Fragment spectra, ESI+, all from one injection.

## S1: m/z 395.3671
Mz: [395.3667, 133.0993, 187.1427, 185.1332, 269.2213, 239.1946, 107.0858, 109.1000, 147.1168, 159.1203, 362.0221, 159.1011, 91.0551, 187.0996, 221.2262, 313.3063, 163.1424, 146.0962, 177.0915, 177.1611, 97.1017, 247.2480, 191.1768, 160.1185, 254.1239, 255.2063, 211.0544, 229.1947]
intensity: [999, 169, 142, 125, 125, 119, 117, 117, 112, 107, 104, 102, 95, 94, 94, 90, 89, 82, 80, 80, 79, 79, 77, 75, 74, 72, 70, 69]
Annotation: Fragments with one fitting formula: 147.1168 C11H15+, 146.0962 C10H12N+, 107.0858 C8H11+, 97.1017 C7H13+, 91.0551 C7H7+. tR 217 s.

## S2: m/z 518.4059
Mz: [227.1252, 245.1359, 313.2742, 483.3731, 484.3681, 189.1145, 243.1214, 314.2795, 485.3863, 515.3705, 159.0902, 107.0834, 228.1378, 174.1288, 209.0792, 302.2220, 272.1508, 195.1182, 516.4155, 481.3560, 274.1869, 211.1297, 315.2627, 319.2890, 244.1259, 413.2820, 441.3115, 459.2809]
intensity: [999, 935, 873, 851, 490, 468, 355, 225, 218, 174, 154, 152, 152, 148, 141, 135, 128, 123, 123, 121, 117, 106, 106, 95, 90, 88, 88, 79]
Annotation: The ion is C28H56NO7+. This ion alone may not settle the call. tR 191 s.

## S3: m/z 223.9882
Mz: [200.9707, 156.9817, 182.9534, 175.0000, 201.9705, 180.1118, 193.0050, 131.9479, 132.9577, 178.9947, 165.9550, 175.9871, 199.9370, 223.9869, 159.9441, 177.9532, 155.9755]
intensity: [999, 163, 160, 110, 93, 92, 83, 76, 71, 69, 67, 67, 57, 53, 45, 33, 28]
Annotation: Likely inorganic or metal-containing ion. A better scan would help confirm this. tR 514 s.

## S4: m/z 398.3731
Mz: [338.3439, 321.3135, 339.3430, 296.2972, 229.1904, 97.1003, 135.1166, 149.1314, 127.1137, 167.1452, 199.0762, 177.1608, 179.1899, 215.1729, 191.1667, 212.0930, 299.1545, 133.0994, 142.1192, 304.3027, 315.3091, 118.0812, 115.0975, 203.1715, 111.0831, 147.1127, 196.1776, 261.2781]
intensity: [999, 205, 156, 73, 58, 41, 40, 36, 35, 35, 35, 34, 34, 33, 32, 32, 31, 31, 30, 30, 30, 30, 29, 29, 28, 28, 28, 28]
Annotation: Formula candidates: C23H48N3O2+, score 0.31. tR 214 s.

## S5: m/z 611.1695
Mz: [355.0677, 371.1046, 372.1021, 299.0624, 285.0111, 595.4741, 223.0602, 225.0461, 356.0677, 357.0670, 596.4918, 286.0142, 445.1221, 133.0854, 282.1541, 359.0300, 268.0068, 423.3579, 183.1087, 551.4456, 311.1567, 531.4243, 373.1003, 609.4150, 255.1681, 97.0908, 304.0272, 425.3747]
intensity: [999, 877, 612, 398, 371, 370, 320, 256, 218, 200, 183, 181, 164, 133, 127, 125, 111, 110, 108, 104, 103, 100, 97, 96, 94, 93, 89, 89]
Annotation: Likely siloxane background ion. A better scan would help confirm this. tR 198 s.

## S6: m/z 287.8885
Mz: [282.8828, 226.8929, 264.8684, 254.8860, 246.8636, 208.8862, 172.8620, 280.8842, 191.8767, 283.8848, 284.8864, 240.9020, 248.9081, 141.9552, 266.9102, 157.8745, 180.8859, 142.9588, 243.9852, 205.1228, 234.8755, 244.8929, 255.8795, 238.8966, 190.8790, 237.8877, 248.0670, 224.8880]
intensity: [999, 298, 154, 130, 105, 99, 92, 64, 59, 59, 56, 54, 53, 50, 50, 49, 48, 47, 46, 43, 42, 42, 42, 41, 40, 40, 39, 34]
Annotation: Likely inorganic or metal-containing ion. tR 533 s.

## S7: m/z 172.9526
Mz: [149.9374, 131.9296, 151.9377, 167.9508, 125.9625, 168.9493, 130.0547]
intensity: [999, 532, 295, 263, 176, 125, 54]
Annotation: Likely inorganic or metal-containing ion. tR 266 s.

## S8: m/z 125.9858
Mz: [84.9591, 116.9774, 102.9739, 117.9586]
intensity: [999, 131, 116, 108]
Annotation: Likely calcium adduct ion: CaC3H4NO2+. tR 270 s.

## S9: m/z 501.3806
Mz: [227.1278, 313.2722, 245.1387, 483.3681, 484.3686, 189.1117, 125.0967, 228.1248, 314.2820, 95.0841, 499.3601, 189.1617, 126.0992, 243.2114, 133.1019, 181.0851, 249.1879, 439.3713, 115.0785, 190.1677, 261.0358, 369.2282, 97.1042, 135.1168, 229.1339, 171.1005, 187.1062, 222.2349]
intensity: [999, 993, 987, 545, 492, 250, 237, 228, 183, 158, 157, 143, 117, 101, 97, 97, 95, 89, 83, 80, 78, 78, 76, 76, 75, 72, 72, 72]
ann: ["C12H19O4+", "C19H37O3+ (loss of C9H16O4)", "C12H21O5+", "C28H51O6+ (loss of H2O)", null, "C9H17O4+", "C8H13O+", null, null, null, null, null, null, "C18H27+", "C10H13+", "C10H13O3+", null, null, null, null, null, null, null, "C10H15+", null, "C9H15O3+", null, null]
Annotation: Ion formula probably C28H53O7+. tR 191 s.

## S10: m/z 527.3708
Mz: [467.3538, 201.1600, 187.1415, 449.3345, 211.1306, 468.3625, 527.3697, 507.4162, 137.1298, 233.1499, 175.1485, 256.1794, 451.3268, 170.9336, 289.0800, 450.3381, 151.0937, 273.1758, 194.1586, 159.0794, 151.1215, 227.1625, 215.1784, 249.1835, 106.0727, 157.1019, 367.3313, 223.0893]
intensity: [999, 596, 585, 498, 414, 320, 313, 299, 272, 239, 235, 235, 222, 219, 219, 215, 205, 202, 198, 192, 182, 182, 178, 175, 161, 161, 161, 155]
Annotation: Fragments with one fitting formula: 157.1019 C12H13+. tR 194 s.

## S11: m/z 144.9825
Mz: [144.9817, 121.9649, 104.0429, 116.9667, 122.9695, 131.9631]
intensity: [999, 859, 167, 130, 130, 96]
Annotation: The ion is C5H2N2NaS+. Much of the strong signal is not assigned to this ion. tR 245 s.

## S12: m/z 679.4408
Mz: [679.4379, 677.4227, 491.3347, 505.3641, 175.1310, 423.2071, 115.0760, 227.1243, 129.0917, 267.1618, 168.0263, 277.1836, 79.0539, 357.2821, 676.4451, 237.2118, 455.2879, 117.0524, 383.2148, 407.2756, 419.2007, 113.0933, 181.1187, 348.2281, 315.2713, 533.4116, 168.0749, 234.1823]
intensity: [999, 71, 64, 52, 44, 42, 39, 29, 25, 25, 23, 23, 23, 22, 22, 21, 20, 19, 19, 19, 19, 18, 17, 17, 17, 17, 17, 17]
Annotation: Fragments with one fitting formula: 129.0917 C7H13O2+, 115.0760 C6H11O2+, 79.0539 C6H7+. tR 195 s.

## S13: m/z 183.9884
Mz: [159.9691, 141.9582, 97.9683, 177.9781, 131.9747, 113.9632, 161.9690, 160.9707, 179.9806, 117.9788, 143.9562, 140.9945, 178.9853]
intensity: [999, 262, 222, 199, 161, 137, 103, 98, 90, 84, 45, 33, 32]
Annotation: Likely inorganic or metal-containing ion. tR 259 s.

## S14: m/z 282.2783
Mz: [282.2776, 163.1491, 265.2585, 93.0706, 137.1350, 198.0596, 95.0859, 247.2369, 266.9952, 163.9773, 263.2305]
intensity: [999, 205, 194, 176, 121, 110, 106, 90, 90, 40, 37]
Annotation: Ion formula probably C18H36NO+. tR 185 s.

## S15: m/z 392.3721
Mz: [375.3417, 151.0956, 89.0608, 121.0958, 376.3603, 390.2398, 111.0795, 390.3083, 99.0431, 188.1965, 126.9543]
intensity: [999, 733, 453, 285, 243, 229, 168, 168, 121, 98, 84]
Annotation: Ion formula probably C22H50NO4+. tR 201 s.

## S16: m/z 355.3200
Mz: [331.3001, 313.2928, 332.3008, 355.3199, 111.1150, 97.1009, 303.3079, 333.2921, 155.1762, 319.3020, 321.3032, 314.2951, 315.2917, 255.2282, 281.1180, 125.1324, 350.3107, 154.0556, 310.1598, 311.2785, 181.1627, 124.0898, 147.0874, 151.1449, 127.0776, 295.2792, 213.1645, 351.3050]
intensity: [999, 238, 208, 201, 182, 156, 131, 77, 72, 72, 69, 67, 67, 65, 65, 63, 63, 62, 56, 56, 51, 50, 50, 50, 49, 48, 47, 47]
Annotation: Ion formula probably C22H43O3+. Much of the strong signal is not assigned to this ion. tR 190 s.

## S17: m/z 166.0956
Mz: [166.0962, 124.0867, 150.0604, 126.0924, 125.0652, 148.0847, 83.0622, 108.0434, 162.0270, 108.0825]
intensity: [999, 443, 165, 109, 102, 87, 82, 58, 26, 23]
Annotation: Neutral losses: H2O to 148.0847. tR 204 s.

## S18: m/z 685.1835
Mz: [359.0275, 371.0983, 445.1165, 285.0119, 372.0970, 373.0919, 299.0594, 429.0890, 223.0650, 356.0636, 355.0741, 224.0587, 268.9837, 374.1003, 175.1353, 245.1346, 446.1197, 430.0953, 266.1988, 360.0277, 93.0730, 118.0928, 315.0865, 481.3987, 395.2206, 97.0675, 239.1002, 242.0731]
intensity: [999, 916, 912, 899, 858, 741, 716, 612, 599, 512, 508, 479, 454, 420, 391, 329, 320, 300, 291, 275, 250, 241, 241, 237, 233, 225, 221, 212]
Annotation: Likely siloxane background ion. A better scan would help confirm this. tR 211 s.

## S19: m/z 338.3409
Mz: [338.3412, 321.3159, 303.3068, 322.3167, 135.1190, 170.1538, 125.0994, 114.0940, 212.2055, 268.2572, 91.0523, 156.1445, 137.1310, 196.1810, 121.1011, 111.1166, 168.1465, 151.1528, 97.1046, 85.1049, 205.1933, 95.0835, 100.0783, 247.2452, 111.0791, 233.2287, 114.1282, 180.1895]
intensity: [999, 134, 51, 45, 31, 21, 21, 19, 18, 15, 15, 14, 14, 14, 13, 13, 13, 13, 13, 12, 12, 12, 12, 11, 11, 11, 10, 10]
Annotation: Probably FA 22:1 amide, C22H43NO, as [M+H]+. tR 213 s.

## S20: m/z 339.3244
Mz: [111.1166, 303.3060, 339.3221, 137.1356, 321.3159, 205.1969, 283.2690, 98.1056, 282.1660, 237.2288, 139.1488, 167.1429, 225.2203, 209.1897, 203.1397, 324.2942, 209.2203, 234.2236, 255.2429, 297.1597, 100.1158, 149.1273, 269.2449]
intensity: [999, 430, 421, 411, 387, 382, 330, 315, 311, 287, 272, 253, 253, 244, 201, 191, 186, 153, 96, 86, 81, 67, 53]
ann: ["C8H15+", "C22H39+ (loss of 2 H2O)", "C22H43O2+ precursor", null, "C22H41O+ (loss of H2O)", null, null, null, null, null, "C10H19+", "C11H19O+ (loss of C11H24O)", "C15H29O+ (loss of C7H14O)", "C14H25O+ (loss of C8H18O)", null, null, null, null, null, null, null, null, null]
Annotation: Likely formula C22H42O2 ([M+H]+, ion C22H43O2+). tR 189 s.

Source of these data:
Instrument: maXis
Study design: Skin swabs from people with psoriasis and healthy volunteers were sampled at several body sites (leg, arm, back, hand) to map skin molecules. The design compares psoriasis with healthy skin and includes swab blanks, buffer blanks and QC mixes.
Sample: run type: blank
Title: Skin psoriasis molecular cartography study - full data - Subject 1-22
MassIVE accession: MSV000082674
